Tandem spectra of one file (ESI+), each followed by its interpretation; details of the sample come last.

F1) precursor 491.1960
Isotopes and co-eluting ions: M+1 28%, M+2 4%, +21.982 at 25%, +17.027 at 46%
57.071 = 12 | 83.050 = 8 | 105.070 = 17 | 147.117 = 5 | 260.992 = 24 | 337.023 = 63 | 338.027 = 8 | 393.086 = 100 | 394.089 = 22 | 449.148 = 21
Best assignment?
Ranked ion formulas (unconfirmed): C22H35O10S+, score 0.10. Small ions: 147.117 C11H15+, 105.070 C8H9+, 83.050 C5H7O+. Elutes at 6.7 min. Energy setting: 30.

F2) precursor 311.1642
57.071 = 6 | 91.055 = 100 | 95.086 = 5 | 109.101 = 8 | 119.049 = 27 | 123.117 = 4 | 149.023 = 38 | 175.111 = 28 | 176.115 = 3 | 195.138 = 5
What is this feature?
Likely formula C20H22O3 ([M+H]+, ion C20H23O3+). The spectrum may be mixed. Elutes at 6.7 min. Energy setting: 30.
Peak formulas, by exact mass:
- 57.071 = C4H9+
- 91.055 = C7H7+
- 95.086 = C7H11+
- 109.101 = C8H13+
- 119.049 = C8H7O+
- 149.023 = C8H5O3+
- 175.111 = C12H15O+
- 195.138 = C12H19O2+

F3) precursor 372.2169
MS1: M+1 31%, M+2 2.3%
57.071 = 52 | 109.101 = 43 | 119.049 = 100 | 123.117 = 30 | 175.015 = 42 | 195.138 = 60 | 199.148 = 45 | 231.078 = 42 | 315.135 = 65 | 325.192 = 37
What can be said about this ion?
Best ion formula, uncertain: C22H30NO4+. Elutes at 6.8 min. Energy setting: 30.
Peak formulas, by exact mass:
- 57.071 = C4H9+
- 109.101 = C8H13+
- 119.049 = C8H7O+
- 195.138 = C12H19O2+
- 199.148 = C15H19+

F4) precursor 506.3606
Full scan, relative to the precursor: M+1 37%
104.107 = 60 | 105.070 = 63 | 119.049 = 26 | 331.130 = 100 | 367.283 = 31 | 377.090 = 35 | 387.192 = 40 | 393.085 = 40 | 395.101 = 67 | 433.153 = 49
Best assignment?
Ion formula C26H53NO6P+; adduct and structure open. Much of the strong signal is not assigned to this ion. Elutes at 6.8 min. Energy setting: 30.

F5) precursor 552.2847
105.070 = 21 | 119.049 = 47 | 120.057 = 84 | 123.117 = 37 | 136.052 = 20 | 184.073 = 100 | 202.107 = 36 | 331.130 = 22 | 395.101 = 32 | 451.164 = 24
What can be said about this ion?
Small ions: 105.070 C8H9+. The spectrum may be mixed. Elutes at 6.8 min. Energy setting: 30.

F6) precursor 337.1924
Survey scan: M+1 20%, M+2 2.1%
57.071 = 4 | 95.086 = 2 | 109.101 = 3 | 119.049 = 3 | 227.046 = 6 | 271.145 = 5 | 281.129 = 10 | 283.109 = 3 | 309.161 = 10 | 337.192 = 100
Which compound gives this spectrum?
Best ion formula, uncertain: C21H25N2O2+. Elutes at 6.8 min. Energy setting: 30.
Peak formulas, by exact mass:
- 57.071 = C4H9+
- 95.086 = C7H11+
- 109.101 = C8H13+
- 119.049 = C8H7O+
- 271.145 = C16H19N2O2+ (loss of C5H6)
- 281.129 = C17H17N2O2+ (loss of C4H8)
- 309.161 = C19H21N2O2+ (loss of C2H4)
- 337.192 = precursor

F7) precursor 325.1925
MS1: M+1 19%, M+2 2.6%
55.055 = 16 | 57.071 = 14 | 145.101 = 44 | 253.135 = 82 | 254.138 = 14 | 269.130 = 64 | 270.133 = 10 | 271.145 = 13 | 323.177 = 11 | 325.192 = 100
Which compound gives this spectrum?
Neutral losses: C4H8 to 269.130. Small ions: 145.101 C11H13+. Elutes at 6.8 min. Energy setting: 30.

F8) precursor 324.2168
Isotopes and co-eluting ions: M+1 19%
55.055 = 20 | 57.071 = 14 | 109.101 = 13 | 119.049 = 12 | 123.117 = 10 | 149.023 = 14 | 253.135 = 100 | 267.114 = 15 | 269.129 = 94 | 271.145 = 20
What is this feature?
Best ion formula, uncertain: C18H30NO4+. Much of the strong signal is not assigned to this ion. Elutes at 6.8 min. Energy setting: 30.

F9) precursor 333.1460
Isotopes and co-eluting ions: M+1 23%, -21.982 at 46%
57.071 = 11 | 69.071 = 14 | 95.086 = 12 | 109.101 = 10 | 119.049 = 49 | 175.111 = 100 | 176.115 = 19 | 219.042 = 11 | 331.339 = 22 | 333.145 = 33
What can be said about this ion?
Ranked ion formulas (unconfirmed): C20H22NaO3+, score 0.11. Small ions: 109.101 C8H13+, 95.086 C7H11+, 69.071 C5H9+. Elutes at 6.9 min. Energy setting: 30.

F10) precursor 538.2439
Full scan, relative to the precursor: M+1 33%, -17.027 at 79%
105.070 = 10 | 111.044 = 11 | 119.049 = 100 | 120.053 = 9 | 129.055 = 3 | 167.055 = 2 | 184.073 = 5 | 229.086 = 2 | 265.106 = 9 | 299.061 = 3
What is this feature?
Small ions: 111.044 C6H7O2+, 105.070 C8H9+. Elutes at 6.9 min. Energy setting: 30.

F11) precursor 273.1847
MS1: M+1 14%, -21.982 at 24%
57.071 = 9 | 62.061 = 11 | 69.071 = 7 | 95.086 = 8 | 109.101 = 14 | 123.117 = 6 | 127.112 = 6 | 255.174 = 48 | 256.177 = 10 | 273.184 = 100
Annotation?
Likely formula C18H24O2 ([M+H]+, ion C18H25O2+). Elutes at 6.9 min. Energy setting: 30.

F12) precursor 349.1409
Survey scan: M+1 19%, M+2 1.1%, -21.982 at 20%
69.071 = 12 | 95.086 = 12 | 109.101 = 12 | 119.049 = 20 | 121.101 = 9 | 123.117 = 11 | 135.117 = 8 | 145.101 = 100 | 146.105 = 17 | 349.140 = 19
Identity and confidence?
Likely formula C20H22O4 ([M+Na]+, ion C20H22NaO4+). Elutes at 6.9 min. Energy setting: 30.
Peak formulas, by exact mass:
- 69.071 = C5H9+
- 95.086 = C7H11+
- 109.101 = C8H13+
- 119.049 = C8H7O+
- 121.101 = C9H13+
- 135.117 = C10H15+
- 145.101 = C11H13+
- 349.140 = precursor
Ranked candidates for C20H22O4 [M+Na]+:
- 2-[4-[4-[4-(carboxymethyl)phenyl]butyl]phenyl]acetic acid, O=C(O)Cc1ccc(CCCCc2ccc(CC(=O)O)cc2)cc1: 0.10
- not listed: 0.90

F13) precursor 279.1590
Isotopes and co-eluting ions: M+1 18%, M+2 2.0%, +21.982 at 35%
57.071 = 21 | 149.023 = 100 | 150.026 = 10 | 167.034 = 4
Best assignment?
[M+H]+ of C16H22O4; a weak lead is Dibutyl phthalate, CCCCOC(=O)c1ccccc1C(=O)OCCCC or something close to it. Likely class: Benzene and substituted derivatives. Elutes at 6.9 min. Energy setting: 30.
Peak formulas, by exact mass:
- 57.071 = C4H9+
- 149.023 = C8H5O3+
- 167.034 = C8H7O4+
Ranked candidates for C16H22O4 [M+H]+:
- Dibutyl phthalate, CCCCOC(=O)c1ccccc1C(=O)OCCCC: 0.55
- Diisobutyl phthalate, CC(C)COC(=O)c1ccccc1C(=O)OCC(C)C: 0.11
- not listed: 0.34

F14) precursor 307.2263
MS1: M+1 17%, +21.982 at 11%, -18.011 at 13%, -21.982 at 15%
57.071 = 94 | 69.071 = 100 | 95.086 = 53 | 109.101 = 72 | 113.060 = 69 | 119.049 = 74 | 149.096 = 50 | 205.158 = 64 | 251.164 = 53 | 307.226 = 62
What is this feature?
Likely formula C19H30O3 ([M+H]+, ion C19H31O3+). Elutes at 6.9 min. Energy setting: 30.
Peak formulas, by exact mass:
- 57.071 = C4H9+
- 69.071 = C5H9+
- 95.086 = C7H11+
- 109.101 = C8H13+
- 113.060 = C6H9O2+
- 119.049 = C8H7O+
- 149.096 = C10H13O+
- 205.158 = C14H21O+
- 251.164 = C15H23O3+ (loss of C4H8)
- 307.226 = precursor

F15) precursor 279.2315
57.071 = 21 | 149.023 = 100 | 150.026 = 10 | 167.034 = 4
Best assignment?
Best ion formula, uncertain: C18H31O2+. The call may need more than this one scan. Much of the strong signal is not assigned to this ion. The spectrum may be mixed. Elutes at 6.9 min. Energy setting: 30.

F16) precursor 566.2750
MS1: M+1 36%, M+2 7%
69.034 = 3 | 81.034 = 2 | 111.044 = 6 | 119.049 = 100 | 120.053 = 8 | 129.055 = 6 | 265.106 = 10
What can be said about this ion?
Likely formula C32H36O8 ([M+NH4]+, ion C32H40NO8+). Elutes at 7.0 min. Energy setting: 30.
Peak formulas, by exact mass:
- 111.044 = C6H7O2+
- 119.049 = C8H7O+
- 129.055 = C6H9O3+

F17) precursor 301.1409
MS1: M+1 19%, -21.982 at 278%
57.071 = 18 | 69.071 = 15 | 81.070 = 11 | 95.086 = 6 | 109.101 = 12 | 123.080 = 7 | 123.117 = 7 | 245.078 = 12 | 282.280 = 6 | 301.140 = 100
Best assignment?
Best ion formula, uncertain: C16H22NaO4+. Elutes at 7.0 min. Energy setting: 30.
Peak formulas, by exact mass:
- 57.071 = C4H9+
- 69.071 = C5H9+
- 81.070 = C6H9+
- 95.086 = C7H11+
- 109.101 = C8H13+
- 123.080 = C8H11O+
- 245.078 = C12H14NaO4+ (loss of C4H8)
- 301.140 = precursor

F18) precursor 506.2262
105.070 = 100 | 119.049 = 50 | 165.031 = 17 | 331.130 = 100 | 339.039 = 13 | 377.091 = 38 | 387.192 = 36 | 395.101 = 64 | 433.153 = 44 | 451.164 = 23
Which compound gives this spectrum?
Small ions: 105.070 C8H9+. The spectrum may be mixed. Elutes at 7.0 min. Energy setting: 30.

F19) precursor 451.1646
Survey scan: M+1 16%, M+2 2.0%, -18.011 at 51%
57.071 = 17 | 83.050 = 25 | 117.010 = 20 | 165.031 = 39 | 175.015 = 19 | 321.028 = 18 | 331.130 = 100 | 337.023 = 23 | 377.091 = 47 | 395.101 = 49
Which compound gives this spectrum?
Small ions: 83.050 C5H7O+. Elutes at 7.0 min. Energy setting: 30.

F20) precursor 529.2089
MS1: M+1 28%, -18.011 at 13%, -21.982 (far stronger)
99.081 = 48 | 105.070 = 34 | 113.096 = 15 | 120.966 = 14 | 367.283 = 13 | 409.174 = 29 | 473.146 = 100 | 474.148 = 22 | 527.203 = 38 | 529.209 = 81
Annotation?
Small ions: 113.096 C7H13O+, 105.070 C8H9+, 99.081 C6H11O+. Elutes at 7.0 min. Energy setting: 30.

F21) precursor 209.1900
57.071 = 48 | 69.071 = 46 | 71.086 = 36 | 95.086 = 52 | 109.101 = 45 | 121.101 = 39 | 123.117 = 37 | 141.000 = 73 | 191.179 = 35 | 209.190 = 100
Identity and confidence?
Ion formula C14H25O+; adduct and structure open. The spectrum may be mixed. Elutes at 7.0 min. Energy setting: 30.
Peak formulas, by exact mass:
- 57.071 = C4H9+
- 69.071 = C5H9+
- 71.086 = C5H11+
- 95.086 = C7H11+
- 109.101 = C8H13+
- 121.101 = C9H13+ (loss of C5H12O)
- 191.179 = C14H23+ (loss of H2O)
- 209.190 = precursor

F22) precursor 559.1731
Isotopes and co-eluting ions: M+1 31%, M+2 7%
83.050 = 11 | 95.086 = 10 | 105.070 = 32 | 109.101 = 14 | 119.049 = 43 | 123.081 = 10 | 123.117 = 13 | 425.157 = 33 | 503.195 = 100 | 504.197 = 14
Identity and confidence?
Small ions: 123.081 C8H11O+, 109.101 C8H13+, 105.070 C8H9+, 95.086 C7H11+, 83.050 C5H7O+. Elutes at 7.0 min. Energy setting: 30.

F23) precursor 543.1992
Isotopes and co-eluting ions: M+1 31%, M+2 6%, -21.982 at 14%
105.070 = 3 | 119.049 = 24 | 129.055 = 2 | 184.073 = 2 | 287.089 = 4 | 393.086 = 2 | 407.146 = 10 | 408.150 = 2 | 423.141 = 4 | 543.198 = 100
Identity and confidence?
Small ions: 129.055 C6H9O3+, 105.070 C8H9+. Elutes at 7.1 min. Energy setting: 30.

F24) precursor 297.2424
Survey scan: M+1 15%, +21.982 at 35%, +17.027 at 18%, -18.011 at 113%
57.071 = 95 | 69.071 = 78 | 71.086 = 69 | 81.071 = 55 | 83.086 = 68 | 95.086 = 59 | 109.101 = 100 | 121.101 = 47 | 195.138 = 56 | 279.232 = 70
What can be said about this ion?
Neutral losses: H2O to 279.232. Small ions: 121.101 C9H13+, 109.101 C8H13+, 95.086 C7H11+, 83.086 C6H11+, 81.071 C6H9+, 69.071 C5H9+. Elutes at 7.1 min. Energy setting: 30.

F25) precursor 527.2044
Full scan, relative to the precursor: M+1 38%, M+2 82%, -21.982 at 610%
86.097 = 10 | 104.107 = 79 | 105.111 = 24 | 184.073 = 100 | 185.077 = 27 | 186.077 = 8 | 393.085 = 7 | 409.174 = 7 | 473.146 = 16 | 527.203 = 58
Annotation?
Small ions: 104.107 C5H14NO+, 86.097 C5H12N+. Often a marker: 104.107 (choline); isomers are possible. Elutes at 7.1 min. Energy setting: 30.

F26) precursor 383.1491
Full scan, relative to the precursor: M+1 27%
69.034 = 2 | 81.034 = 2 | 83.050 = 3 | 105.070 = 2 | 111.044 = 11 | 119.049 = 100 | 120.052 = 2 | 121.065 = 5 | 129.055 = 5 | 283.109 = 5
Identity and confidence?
Likely formula C22H22O6 ([M+H]+, ion C22H23O6+). Elutes at 7.1 min. Energy setting: 30.
Peak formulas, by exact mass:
- 111.044 = C6H7O2+
- 119.049 = C8H7O+
- 121.065 = C8H9O+
- 129.055 = C6H9O3+
Ranked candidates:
- Cc1ccc(C(=O)OC2COC3C(OC(=O)c4ccc(C)cc4)COC23)cc1 as [M+H]+: 0.24
- Cc1ccc(C(=O)OC2OC3COC(c4ccc(C)cc4)OC3C(O)C2O)cc1 as [M+H-H2O]+: 0.04
- Cc1ccccc1C(=O)OC1COC2C(OC(=O)c3ccccc3C)COC12 as [M+H]+: 0.04
- Cc1ccc(C(=O)OC2COC3C2OC2OC(c4ccc(C)cc4)OC23)cc1 as [M+H]+ (in silico): 0.03
- not listed: 0.65

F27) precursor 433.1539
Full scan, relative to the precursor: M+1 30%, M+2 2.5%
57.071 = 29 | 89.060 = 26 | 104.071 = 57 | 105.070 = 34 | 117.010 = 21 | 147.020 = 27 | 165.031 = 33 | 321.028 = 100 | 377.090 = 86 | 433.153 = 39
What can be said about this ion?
Small ions: 105.070 C8H9+, 104.071 C4H10NO2+, 89.060 C4H9O2+. Often a marker: 89.060 (polyethylene glycol unit); isomers are possible. Elutes at 7.1 min. Energy setting: 30.

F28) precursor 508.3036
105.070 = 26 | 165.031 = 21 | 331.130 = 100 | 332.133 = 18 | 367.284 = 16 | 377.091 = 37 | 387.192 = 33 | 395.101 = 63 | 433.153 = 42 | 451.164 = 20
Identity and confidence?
Best ion formula, uncertain: C24H47NO8P+. Much of the strong signal is not assigned to this ion. The spectrum may be mixed. Elutes at 7.1 min. Energy setting: 30.

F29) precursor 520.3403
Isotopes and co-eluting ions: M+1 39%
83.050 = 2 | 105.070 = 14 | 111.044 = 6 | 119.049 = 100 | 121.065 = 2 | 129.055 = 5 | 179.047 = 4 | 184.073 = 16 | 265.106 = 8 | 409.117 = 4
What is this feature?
Ranked ion formulas (unconfirmed): C26H51NO7P+, score 0.65. Top candidate: [M+H]+ of C26H50NO7P. Assuming C26H51NO7P+: fragment formulas: 184.073 C5H15NO4P+, 179.047 C6H12O4P+, 129.055 C6H9O3+, 119.049 C8H7O+, 111.044 C6H7O2+, 105.070 C8H9+. Elutes at 7.1 min. Energy setting: 30.

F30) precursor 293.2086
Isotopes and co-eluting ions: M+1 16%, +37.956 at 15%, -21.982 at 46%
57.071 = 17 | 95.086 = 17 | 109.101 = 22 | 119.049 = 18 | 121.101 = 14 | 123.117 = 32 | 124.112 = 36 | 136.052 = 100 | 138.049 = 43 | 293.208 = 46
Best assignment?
Small ions: 109.101 C8H13+, 95.086 C7H11+. Elutes at 7.1 min. Energy setting: 30.

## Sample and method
Organism or sample type: Cricetulus griseus
Mass spectrometer: Thermo Q Exactive Orbitrap
Run details: material: Golgi membrane from CHO cells; extract: acidified chloroform/methanol (1:2); chromatography: Reversed phase; ACQUITY BEH C8 column (2.1 × 100 mm, 1.7 µm); Golgi membrane sample
Study: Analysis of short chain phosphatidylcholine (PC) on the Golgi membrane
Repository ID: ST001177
